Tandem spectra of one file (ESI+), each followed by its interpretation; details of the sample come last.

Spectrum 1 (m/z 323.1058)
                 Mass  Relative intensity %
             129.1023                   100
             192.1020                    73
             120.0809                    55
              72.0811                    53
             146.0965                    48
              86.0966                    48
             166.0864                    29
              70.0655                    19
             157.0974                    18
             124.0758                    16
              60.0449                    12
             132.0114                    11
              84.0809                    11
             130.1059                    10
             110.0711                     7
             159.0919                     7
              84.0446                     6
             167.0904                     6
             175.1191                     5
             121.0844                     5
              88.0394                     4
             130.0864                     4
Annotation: Candidate ion formulas, none certain: C15H19N2O4S+ (score 0.72, explains 86%). Top candidate: [M+H]+ of C15H18N2O4S. If C15H19N2O4S+: main product ions: 192.1020 C11H14NO2+, 166.0864 C9H12NO2+, 159.0919 C10H11N2+, 157.0974 C7H13N2O2+, 146.0965 C10H12N+, 132.0114 C4H6NO2S+, 130.0864 C6H12NO2+, 129.1023 C6H13N2O+, 124.0758 C7H10NO+, 120.0809 C8H10N+, 88.0394 C3H6NO2+, 86.0966 C5H12N+, 84.0809 C5H10N+, 84.0446 C4H6NO+, 72.0811 C4H10N+, 70.0655 C4H8N+, 60.0449 C2H6NO+. RT 2.5 min.

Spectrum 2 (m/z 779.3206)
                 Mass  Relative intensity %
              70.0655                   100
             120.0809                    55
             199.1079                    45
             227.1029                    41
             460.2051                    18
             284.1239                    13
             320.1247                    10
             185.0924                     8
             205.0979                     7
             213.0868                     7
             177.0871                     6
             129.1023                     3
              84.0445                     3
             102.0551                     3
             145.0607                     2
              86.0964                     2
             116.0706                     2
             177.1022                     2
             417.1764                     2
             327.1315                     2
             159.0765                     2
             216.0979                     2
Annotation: Ion formula probably C33H47N8O14+. (p = 0.73). RT 2.2 min.
Peak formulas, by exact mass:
460.2051 = C18H30N5O9+
284.1239 = C12H18N3O5+
227.1029 = C10H15N2O4+
213.0868 = C9H13N2O4+
205.0979 = C11H13N2O2+
199.1079 = C9H15N2O3+
185.0924 = C8H13N2O3+
177.0871 = C6H13N2O4+
120.0809 = C8H10N+
70.0655 = C4H8N+

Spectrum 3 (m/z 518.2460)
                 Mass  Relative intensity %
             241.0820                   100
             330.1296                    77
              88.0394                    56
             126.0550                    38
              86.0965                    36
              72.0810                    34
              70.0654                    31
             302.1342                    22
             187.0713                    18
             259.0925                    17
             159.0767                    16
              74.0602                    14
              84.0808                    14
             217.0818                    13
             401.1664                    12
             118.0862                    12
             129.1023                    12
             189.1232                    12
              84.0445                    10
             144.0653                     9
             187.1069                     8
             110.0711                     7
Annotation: By mass alone: 159.0767 C6H11N2O3+, 144.0653 C6H10NO3+, 129.1023 C6H13N2O+, 126.0550 C6H8NO2+, 118.0862 C5H12NO2+, 110.0711 C5H8N3+, 88.0394 C3H6NO2+, 86.0965 C5H12N+, 84.0808 C5H10N+, 84.0445 C4H6NO+, 74.0602 C3H8NO+, 72.0810 C4H10N+, 70.0654 C4H8N+. Often a marker: 86.0965 (leucine or isoleucine immonium), 70.0654 (proline immonium); isomers are possible. RT 2.1 min.

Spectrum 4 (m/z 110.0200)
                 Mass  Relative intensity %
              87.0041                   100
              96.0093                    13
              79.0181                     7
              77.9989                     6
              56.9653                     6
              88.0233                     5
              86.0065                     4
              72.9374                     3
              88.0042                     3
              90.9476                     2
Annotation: Reads as magnesium adduct ion (MgC2H7O2Na+). (p = 0.81). RT 3.1 min.

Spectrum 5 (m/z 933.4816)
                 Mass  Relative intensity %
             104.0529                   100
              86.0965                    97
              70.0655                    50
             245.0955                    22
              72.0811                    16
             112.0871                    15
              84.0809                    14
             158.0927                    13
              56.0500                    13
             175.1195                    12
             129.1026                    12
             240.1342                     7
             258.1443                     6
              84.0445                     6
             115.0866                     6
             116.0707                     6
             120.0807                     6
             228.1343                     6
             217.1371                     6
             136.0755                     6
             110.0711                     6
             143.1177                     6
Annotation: By mass alone: 129.1026 C6H13N2O+, 120.0807 C8H10N+, 116.0707 C5H10NO2+, 115.0866 C5H11N2O+, 112.0871 C5H10N3+, 110.0711 C5H8N3+, 86.0965 C5H12N+, 84.0809 C5H10N+, 84.0445 C4H6NO+, 72.0811 C4H10N+, 70.0655 C4H8N+, 56.0500 C3H6N+. Often a marker: 86.0965 (leucine or isoleucine immonium), 70.0655 (proline immonium); isomers are possible. RT 3.2 min.

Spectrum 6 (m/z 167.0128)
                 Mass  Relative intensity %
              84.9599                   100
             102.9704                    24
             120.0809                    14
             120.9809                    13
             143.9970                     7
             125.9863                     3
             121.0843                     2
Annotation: Reads as calcium adduct ion (CaC5H7N2O2+). (p = 0.86). RT 2.6 min.

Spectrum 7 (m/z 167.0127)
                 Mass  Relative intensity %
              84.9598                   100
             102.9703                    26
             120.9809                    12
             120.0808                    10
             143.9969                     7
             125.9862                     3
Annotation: Reads as calcium adduct ion (CaC5H7N2O2+). (p = 0.86). RT 3.1 min.

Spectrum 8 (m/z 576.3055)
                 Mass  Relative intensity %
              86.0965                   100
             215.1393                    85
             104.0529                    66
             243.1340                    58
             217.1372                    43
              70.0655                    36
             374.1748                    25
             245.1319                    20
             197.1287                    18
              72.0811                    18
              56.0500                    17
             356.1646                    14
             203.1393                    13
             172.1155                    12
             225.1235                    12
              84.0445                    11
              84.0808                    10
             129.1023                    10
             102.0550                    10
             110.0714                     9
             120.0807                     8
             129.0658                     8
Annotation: Ion formula probably C25H46N5O8S+. (p = 0.75). RT 2.9 min.
Peak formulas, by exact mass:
374.1748 = C16H28N3O5S+
356.1646 = C16H26N3O4S+
243.1340 = C11H19N2O4+
225.1235 = C11H17N2O3+
217.1372 = C10H21N2OS+
215.1393 = C10H19N2O3+
203.1393 = C9H19N2O3+
197.1287 = C10H17N2O2+
172.1155 = C9H18NS+
129.1023 = C6H13N2O+
129.0658 = C5H9N2O2+
120.0807 = C8H10N+
110.0714 = C5H8N3+
104.0529 = C4H10NS+
102.0550 = C4H8NO2+
86.0965 = C5H12N+
84.0808 = C5H10N+
84.0445 = C4H6NO+
72.0811 = C4H10N+
70.0655 = C4H8N+
56.0500 = C3H6N+

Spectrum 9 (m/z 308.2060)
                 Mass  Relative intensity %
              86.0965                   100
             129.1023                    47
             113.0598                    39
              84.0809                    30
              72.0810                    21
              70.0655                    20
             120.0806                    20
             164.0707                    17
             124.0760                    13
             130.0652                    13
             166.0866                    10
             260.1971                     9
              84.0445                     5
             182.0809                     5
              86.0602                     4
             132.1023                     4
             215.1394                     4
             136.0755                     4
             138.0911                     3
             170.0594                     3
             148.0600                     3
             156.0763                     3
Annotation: Ion formula C14H30NO6+; adduct and structure open. A better scan would help confirm this. (p = 0.91). RT 3.1 min.
Peak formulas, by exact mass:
166.0866 = C9H12NO2+
164.0707 = C9H10NO2+
113.0598 = C6H9O2+

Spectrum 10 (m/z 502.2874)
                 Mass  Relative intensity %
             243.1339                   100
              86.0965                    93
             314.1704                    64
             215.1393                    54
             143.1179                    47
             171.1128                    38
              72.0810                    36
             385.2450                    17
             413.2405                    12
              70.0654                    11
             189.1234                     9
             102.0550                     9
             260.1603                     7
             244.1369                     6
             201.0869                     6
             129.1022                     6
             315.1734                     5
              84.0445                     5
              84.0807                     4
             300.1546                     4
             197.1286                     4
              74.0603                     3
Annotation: Ion formula probably C22H40N5O8+. (p = 0.80). RT 2.1 min.
Peak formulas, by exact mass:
413.2405 = C19H33N4O6+ (loss of C3H7NO2)
385.2450 = C18H33N4O5+
314.1704 = C14H24N3O5+
260.1603 = C11H22N3O4+
243.1339 = C11H19N2O4+
215.1393 = C10H19N2O3+
201.0869 = C8H13N2O4+
189.1234 = C8H17N2O3+
171.1128 = C8H15N2O2+
143.1179 = C7H15N2O+
129.1022 = C6H13N2O+
102.0550 = C4H8NO2+
86.0965 = C5H12N+
84.0807 = C5H10N+
84.0445 = C4H6NO+
72.0810 = C4H10N+
70.0654 = C4H8N+

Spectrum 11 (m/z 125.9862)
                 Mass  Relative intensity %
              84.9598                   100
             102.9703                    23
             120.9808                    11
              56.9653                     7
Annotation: Reads as calcium adduct ion (CaC3H4NO2+). (p = 0.65). RT 2.1 min.

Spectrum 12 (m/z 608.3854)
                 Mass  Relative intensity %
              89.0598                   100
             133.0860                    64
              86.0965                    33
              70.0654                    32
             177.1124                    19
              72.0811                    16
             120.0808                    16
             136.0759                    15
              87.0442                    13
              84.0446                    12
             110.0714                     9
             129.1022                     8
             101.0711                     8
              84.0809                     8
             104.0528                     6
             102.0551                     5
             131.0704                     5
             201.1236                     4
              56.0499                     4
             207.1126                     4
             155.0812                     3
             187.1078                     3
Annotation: Ion formula probably C26H58NO14+. (p = 0.78). RT 3.0 min.
Peak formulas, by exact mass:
177.1124 = C8H17O4+
133.0860 = C6H13O3+
131.0704 = C6H11O3+
89.0598 = C4H9O2+
87.0442 = C4H7O2+

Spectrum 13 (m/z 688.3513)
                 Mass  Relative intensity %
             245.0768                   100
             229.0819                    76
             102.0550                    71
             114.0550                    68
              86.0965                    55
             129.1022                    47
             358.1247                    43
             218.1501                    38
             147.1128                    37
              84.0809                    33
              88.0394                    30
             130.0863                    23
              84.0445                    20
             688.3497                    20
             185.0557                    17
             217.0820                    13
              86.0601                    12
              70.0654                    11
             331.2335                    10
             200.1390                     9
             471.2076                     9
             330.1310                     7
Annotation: Ion formula probably C29H50N7O12+. (p = 0.62). RT 2.2 min.
Peak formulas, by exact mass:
688.3497 = C29H50N7O12+ (precursor)
331.2335 = C15H31N4O4+
245.0768 = C9H13N2O6+
229.0819 = C9H13N2O5+
218.1501 = C9H20N3O3+
217.0820 = C8H13N2O5+
200.1390 = C9H18N3O2+
185.0557 = C7H9N2O4+
147.1128 = C6H15N2O2+
130.0863 = C6H12NO2+
129.1022 = C6H13N2O+
114.0550 = C5H8NO2+
102.0550 = C4H8NO2+
88.0394 = C3H6NO2+
86.0965 = C5H12N+
86.0601 = C4H8NO+
84.0809 = C5H10N+
84.0445 = C4H6NO+
70.0654 = C4H8N+

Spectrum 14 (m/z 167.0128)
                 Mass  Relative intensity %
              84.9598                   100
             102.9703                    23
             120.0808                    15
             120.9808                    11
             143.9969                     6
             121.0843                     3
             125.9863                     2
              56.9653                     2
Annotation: Reads as calcium adduct ion (CaC5H7N2O2+). (p = 0.86). RT 1.9 min.

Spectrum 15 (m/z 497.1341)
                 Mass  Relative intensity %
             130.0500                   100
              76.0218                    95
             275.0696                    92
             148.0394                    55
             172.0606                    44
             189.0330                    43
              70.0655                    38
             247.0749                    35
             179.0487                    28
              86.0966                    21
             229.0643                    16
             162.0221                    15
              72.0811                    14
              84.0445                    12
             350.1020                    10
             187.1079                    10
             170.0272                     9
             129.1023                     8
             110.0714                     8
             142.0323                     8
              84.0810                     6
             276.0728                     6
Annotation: Ion C20H25N4O9S+, likely [M+H]+ of C20H24N4O9S; structure open. (p = 0.82). RT 2.6 min.
Chance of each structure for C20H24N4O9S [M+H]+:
CC(=O)NC(CCC(=O)NC(CSC(=O)c1ccccc1NC=O)C(=O)NCC(=O)O)C(=O)O (in silico), p=0.17
none of these, p=0.83
Peak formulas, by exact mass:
350.1020 = C12H20N3O7S+
187.1079 = C8H15N2O3+
172.0606 = C7H10NO4+
170.0272 = C7H8NO2S+
162.0221 = C5H8NO3S+
148.0394 = C8H6NO2+
142.0323 = C6H8NOS+
130.0500 = C5H8NO3+
129.1023 = C6H13N2O+
110.0714 = C5H8N3+
86.0966 = C5H12N+
84.0810 = C5H10N+
84.0445 = C4H6NO+
76.0218 = C2H6NS+
72.0811 = C4H10N+
70.0655 = C4H8N+

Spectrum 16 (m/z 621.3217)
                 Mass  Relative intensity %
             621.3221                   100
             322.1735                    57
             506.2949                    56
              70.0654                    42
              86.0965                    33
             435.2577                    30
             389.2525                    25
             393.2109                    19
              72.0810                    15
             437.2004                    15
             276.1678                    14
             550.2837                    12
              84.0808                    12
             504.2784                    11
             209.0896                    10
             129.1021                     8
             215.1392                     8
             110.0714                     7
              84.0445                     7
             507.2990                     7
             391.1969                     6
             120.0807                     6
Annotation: Ion C27H46N6NaO9+, likely [M+Na]+ of C27H46N6O9; structure open. (p = 0.89). RT 3.0 min.
Peak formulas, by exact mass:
621.3221 = C27H46N6NaO9+ (precursor)
550.2837 = C24H41N5NaO8+ (loss of C3H5NO)
506.2949 = C23H41N5NaO6+
504.2784 = C23H39N5NaO6+
215.1392 = C10H19N2O3+
209.0896 = C8H14N2NaO3+
129.1021 = C6H13N2O+
120.0807 = C8H10N+
110.0714 = C5H8N3+
86.0965 = C5H12N+
84.0808 = C5H10N+
84.0445 = C4H6NO+
72.0810 = C4H10N+
70.0654 = C4H8N+

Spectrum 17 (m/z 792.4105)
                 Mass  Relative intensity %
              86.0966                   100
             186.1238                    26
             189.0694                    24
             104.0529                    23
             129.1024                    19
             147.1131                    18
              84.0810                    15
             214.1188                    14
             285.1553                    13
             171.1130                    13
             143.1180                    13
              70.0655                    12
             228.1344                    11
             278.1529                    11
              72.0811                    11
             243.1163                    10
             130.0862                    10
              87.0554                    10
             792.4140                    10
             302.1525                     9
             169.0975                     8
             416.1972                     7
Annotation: Ion formula probably C33H62N9O9S2+. (p = 0.71). RT 2.7 min.
Peak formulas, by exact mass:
792.4140 = C33H62N9O9S2+ (precursor)
186.1238 = C8H16N3O2+
171.1130 = C8H15N2O2+
147.1131 = C6H15N2O2+
143.1180 = C7H15N2O+
130.0862 = C6H12NO2+
129.1024 = C6H13N2O+
104.0529 = C4H10NS+
87.0554 = C3H7N2O+
86.0966 = C5H12N+
84.0810 = C5H10N+
72.0811 = C4H10N+
70.0655 = C4H8N+

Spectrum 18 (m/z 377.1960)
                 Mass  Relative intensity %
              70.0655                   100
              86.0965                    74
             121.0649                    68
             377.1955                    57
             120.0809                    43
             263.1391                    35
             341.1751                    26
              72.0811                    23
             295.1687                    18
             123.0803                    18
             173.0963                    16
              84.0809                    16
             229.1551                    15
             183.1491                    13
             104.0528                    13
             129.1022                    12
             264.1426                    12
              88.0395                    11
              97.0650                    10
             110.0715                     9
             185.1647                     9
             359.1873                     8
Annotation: Mass differences fit 2 H2O to 341.1751. By mass alone: 129.1022 C6H13N2O+, 121.0649 C8H9O+, 120.0809 C8H10N+, 110.0715 C5H8N3+, 97.0650 C6H9O+, 88.0395 C3H6NO2+, 86.0965 C5H12N+, 84.0809 C5H10N+, 72.0811 C4H10N+, 70.0655 C4H8N+. Often a marker: 120.0809 (phenylalanine immonium), 86.0965 (leucine or isoleucine immonium), 84.0809 (lysine or pipecolate immonium); isomers are possible. RT 3.1 min.

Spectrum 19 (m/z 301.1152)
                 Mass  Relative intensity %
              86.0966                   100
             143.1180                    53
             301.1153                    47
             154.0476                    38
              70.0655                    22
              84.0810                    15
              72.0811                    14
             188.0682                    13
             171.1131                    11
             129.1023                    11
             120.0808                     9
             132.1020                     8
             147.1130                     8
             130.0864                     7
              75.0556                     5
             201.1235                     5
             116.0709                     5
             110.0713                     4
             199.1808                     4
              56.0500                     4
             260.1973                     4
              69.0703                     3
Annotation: Ion C14H18N2NaO4+, likely [M+Na]+ of C14H18N2O4; structure open. A better scan would help confirm this. (p = 0.90). RT 2.6 min.
Chance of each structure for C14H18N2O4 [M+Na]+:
2-(2-acetamidopropanoylamino)-3-phenylpropanoic acid, CC(=O)NC(C)C(=O)NC(Cc1ccccc1)C(=O)O, p=0.25
none of these, p=0.75
Peak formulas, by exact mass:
301.1153 = C14H18N2NaO4+ (precursor)
188.0682 = C9H11NNaO2+
171.1131 = C8H15N2O2+
154.0476 = C5H9NNaO3+
147.1130 = C6H15N2O2+
143.1180 = C7H15N2O+
132.1020 = C6H14NO2+
130.0864 = C6H12NO2+
129.1023 = C6H13N2O+
120.0808 = C8H10N+
116.0709 = C5H10NO2+
86.0966 = C5H12N+
84.0810 = C5H10N+
75.0556 = C2H7N2O+
72.0811 = C4H10N+
70.0655 = C4H8N+
56.0500 = C3H6N+

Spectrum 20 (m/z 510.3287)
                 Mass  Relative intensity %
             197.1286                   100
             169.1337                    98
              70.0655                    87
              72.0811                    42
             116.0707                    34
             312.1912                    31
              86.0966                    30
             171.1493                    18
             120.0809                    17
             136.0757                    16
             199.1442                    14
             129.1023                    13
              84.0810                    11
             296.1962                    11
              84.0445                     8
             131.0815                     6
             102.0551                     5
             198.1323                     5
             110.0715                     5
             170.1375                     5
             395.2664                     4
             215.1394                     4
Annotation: Likely CC(C)C(N)C(=O)NC(C(=O)N1CCCC1C(=O)NC(C(=O)N1CCCC1C(=O)O)C(C)C)C(C)C or a close isomer (C25H43N5O6, [M+H]+). (p = 0.71). RT 2.7 min.
Chance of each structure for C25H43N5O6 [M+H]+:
CC(C)C(N)C(=O)NC(C(=O)N1CCCC1C(=O)NC(C(=O)N1CCCC1C(=O)O)C(C)C)C(C)C, p=0.71
none of these, p=0.29
Peak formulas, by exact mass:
312.1912 = C15H26N3O4+
296.1962 = C15H26N3O3+
199.1442 = C10H19N2O2+
197.1286 = C10H17N2O2+
171.1493 = C9H19N2O+
169.1337 = C9H17N2O+
136.0757 = C8H10NO+
131.0815 = C5H11N2O2+
129.1023 = C6H13N2O+
120.0809 = C8H10N+
116.0707 = C5H10NO2+
110.0715 = C5H8N3+
102.0551 = C4H8NO2+
86.0966 = C5H12N+
84.0810 = C5H10N+
84.0445 = C4H6NO+
72.0811 = C4H10N+
70.0655 = C4H8N+

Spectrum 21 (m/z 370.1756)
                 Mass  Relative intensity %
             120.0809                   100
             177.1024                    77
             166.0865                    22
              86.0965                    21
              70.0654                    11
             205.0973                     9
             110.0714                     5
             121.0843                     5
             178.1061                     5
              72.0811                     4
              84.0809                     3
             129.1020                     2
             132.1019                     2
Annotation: Tentatively Gly-Phe-Phe, NCC(=O)NC(Cc1ccccc1)C(=O)NC(Cc1ccccc1)C(=O)O or a related isomer (C20H23N3O4, [M+H]+). (p = 0.66). RT 3.1 min.
Chance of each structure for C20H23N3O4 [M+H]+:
Gly-Phe-Phe, NCC(=O)NC(Cc1ccccc1)C(=O)NC(Cc1ccccc1)C(=O)O, p=0.66
Phe-Gly-Phe, NC(Cc1ccccc1)C(=O)NCC(=O)NC(Cc1ccccc1)C(=O)O, p=0.05
none of these, p=0.29
Peak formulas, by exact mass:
205.0973 = C11H13N2O2+
177.1024 = C10H13N2O+
166.0865 = C9H12NO2+
120.0809 = C8H10N+
110.0714 = C5H8N3+
86.0965 = C5H12N+
72.0811 = C4H10N+
70.0654 = C4H8N+

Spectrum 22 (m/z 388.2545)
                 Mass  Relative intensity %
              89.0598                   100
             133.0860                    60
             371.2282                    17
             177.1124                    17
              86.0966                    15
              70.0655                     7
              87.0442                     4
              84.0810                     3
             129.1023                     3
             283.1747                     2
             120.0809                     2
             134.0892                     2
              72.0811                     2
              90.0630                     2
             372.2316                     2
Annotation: Likely Octaethylene glycol, OCCOCCOCCOCCOCCOCCOCCOCCO (C16H34O9, [M+NH4]+). Class: Organooxygen compounds. (p = 0.90). RT 2.5 min.
Chance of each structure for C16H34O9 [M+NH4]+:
Octaethylene glycol, OCCOCCOCCOCCOCCOCCOCCOCCO, p=0.90
none of these, p=0.10
Peak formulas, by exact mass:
371.2282 = C16H35O9+ (loss of NH3)
177.1124 = C8H17O4+
133.0860 = C6H13O3+
89.0598 = C4H9O2+
